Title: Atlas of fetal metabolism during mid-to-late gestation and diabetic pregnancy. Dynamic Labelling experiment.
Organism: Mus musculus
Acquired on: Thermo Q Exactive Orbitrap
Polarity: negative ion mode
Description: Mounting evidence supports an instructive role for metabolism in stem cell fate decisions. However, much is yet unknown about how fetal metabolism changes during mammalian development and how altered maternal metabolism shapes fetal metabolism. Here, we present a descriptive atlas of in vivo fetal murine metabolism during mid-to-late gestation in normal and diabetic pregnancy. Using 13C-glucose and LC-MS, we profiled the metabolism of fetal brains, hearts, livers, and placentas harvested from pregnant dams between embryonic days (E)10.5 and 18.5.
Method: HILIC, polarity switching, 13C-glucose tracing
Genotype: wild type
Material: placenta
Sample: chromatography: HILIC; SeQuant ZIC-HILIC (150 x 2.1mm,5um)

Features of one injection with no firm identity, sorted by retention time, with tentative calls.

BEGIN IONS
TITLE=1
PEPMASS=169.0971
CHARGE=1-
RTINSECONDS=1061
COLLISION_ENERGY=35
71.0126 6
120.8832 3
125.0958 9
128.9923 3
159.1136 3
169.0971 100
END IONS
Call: Best ion formula, uncertain: C8H13N2O2-. This scan alone may not settle the call.

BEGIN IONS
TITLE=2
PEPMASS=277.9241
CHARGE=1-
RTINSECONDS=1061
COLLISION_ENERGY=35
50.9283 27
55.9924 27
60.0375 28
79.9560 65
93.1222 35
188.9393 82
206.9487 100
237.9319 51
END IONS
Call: Reads as inorganic or metal-containing ion. (p = 0.80)

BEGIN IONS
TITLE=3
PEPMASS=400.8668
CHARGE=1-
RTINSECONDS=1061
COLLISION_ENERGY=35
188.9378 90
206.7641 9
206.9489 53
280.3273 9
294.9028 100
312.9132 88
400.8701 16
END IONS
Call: Reads as inorganic or metal-containing ion. (p = 0.80)

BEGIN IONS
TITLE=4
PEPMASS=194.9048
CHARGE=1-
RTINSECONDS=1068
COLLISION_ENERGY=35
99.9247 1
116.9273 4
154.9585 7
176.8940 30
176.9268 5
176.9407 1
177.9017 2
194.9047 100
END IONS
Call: Reads as inorganic or metal-containing ion. (p = 0.80)

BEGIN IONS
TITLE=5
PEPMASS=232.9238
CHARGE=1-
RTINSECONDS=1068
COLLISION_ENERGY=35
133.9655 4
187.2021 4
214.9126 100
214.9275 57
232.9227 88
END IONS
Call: Reads as inorganic or metal-containing ion. (p = 0.65)

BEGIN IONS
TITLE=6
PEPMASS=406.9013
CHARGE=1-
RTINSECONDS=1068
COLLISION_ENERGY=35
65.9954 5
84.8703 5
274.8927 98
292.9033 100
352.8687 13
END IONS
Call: Reads as inorganic or metal-containing ion. (p = 0.80)

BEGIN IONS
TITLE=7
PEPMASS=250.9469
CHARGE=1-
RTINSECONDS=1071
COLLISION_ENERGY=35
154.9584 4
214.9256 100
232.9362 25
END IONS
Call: Reads as inorganic or metal-containing ion. (p = 0.80)

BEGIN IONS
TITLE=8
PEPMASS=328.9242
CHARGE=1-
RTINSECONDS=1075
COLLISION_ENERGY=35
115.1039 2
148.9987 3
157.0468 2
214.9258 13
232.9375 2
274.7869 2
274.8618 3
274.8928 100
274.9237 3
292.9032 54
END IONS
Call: Reads as inorganic or metal-containing ion. (p = 0.80)

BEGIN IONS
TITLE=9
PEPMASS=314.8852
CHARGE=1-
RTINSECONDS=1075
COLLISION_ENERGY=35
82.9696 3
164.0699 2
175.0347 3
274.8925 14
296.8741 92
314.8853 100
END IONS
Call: Reads as inorganic or metal-containing ion. (p = 0.65)

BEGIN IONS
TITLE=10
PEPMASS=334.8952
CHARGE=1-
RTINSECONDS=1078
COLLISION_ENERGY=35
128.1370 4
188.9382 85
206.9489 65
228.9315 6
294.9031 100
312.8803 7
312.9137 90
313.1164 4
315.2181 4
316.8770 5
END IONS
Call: Reads as inorganic or metal-containing ion. (p = 0.80)

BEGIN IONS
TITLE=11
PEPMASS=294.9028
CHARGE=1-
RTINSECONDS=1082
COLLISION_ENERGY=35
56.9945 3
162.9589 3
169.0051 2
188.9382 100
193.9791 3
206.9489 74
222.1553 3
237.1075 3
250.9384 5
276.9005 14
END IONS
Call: Reads as inorganic or metal-containing ion. (p = 0.80)

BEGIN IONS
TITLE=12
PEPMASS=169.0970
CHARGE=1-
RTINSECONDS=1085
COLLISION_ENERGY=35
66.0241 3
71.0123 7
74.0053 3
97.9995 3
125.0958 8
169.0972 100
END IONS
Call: The ion is C8H13N2O2-. This scan alone may not settle the call.

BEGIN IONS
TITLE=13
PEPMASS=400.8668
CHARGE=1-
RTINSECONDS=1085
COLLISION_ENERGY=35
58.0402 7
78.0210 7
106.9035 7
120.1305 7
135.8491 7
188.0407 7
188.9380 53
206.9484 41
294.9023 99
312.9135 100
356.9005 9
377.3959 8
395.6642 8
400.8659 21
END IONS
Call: Reads as inorganic or metal-containing ion. (p = 0.80)

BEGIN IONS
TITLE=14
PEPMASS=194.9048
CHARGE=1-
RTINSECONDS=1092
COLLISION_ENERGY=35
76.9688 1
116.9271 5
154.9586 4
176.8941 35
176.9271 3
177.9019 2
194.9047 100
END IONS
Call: Reads as inorganic or metal-containing ion. (p = 0.80)

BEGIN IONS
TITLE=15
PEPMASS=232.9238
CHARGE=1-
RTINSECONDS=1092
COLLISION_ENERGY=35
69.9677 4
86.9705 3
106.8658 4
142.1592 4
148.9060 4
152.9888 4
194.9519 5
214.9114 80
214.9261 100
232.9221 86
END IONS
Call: Reads as inorganic or metal-containing ion. (p = 0.65) The spectrum may be mixed.

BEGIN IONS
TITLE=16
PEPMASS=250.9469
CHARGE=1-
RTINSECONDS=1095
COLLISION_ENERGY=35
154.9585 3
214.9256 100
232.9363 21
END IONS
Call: Reads as inorganic or metal-containing ion. (p = 0.80)

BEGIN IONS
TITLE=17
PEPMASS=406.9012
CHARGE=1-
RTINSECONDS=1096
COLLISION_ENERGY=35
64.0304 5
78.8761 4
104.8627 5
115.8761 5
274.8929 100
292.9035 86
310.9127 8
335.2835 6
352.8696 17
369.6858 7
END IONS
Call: Reads as inorganic or metal-containing ion. (p = 0.80)

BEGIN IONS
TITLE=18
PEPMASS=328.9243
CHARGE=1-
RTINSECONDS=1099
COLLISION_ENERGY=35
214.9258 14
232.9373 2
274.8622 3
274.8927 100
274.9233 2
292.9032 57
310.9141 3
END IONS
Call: Reads as inorganic or metal-containing ion. (p = 0.80)

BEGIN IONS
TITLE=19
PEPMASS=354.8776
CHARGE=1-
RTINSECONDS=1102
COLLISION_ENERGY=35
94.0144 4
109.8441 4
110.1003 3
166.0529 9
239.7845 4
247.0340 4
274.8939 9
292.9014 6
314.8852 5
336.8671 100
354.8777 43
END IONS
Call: Reads as inorganic or metal-containing ion. (p = 0.80)

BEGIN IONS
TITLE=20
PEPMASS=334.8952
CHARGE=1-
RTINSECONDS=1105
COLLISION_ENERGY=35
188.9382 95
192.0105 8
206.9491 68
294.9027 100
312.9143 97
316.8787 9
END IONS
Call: Reads as inorganic or metal-containing ion. (p = 0.80)

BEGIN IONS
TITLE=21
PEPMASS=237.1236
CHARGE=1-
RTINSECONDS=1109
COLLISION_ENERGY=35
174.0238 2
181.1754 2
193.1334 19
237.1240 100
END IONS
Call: The ion is C12H17N2O3-. This scan alone may not settle the call.

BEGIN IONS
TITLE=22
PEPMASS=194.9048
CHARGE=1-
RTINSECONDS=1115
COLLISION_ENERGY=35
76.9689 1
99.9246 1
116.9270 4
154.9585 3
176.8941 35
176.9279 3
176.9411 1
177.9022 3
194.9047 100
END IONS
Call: Reads as inorganic or metal-containing ion. (p = 0.80)

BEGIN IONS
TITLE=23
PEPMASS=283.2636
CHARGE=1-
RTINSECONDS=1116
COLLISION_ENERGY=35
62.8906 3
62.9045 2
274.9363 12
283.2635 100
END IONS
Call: The ion is C18H35O2-.

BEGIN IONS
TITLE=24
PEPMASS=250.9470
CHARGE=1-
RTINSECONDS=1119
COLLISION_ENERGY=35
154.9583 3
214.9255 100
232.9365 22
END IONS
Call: Reads as inorganic or metal-containing ion. (p = 0.80)

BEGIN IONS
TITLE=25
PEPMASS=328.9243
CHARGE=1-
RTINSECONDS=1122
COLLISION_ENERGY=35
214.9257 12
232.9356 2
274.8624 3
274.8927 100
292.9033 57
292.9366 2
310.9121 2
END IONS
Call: Reads as inorganic or metal-containing ion. (p = 0.80)

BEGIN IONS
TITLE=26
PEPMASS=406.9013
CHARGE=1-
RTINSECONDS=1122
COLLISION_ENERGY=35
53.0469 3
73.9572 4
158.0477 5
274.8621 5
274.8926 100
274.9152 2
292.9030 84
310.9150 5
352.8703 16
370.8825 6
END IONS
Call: Reads as inorganic or metal-containing ion. (p = 0.80)

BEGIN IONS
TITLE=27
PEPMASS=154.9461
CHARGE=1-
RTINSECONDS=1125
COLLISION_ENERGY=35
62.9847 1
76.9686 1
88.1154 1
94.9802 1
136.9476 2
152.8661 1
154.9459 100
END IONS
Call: Reads as inorganic or metal-containing ion. This scan alone may not settle the call. (p = 0.77)

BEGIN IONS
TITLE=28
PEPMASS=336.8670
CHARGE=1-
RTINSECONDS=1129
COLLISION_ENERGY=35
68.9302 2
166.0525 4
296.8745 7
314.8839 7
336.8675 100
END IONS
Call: Reads as inorganic or metal-containing ion. (p = 0.80)

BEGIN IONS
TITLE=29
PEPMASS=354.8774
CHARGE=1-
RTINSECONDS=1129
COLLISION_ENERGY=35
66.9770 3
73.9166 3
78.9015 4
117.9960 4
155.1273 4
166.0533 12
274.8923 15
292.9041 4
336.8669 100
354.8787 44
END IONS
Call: Reads as inorganic or metal-containing ion. (p = 0.80)
